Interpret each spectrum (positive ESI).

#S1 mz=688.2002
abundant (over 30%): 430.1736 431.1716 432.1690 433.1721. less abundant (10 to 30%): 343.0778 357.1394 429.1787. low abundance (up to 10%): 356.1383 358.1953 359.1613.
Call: Tentative formulas, best first: C36H34NO13+, score 0.10. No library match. Eluted at 3641 s.

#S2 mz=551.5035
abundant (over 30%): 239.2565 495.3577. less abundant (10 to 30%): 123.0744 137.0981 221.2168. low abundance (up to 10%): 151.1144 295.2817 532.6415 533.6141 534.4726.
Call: The ion is C35H67O4+. This scan alone may not settle the call. Eluted at 3642 s.

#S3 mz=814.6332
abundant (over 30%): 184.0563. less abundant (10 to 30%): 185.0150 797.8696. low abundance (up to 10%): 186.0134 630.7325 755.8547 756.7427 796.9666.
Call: Best ion formula, uncertain: C46H89NO8P+. This scan alone may not settle the call. Eluted at 3636 s.

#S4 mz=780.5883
abundant (over 30%): 389.3051 [C25H41O3+]. less abundant (10 to 30%): 294.3152 [C20H40N+] 392.2923. low abundance (up to 10%): 93.0699 [C7H9+] 95.0856 [C7H11+] 107.0856 119.0855 121.1011 [C9H13+] 133.1012 135.1168.
Call: The ion is C45H83NO7P+. This scan alone may not settle the call. Confidence 0.94. Eluted at 3634 s.

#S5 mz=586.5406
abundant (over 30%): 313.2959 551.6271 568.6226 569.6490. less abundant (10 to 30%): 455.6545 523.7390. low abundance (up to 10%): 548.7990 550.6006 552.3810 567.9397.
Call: Best ion formula, uncertain: C35H72NO5+. This scan alone may not settle the call. Much of the strong signal is not assigned to this ion. Eluted at 3640 s.

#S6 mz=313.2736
abundant (over 30%): 313.2736 [C19H37O3+ (precursor)]. less abundant (10 to 30%): 95.0856 [C7H11+] 257.2472 [C16H33O2+]. low abundance (up to 10%): 97.1012 [C7H13+] 103.0754 [C5H11O2+] 109.1012 [C8H13+] 111.1169 [C8H15+] 123.1168 [C9H15+] 137.1324 [C10H17+] 239.2367 [C16H31O+].
Call: Likely the lipid MG 16:0 (C19H38O4, [M+H-H2O]+). Confidence 0.74. Eluted at 3646 s.

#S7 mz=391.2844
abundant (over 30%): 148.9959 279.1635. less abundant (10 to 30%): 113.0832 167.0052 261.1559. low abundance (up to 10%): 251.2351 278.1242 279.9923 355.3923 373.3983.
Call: Best ion formula, uncertain: C24H39O4+. This scan alone may not settle the call. Much of the strong signal is not assigned to this ion. Eluted at 3646 s.

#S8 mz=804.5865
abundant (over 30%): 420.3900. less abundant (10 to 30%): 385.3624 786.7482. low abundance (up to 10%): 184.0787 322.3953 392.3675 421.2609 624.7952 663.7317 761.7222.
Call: The ion is C47H83NO7P+. Likely class: Glycerophospholipids. This scan alone may not settle the call. Confidence 0.98. Eluted at 3634 s.

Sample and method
Species: Homo sapiens
MS platform: LTQ Orbitrap Velos
Sample metadata: method: lipidomics LC-MS/MS, HSST3 column, positive mode; treatment: mock infection (control); time: 48 h; material: primary lung fibroblasts
Study: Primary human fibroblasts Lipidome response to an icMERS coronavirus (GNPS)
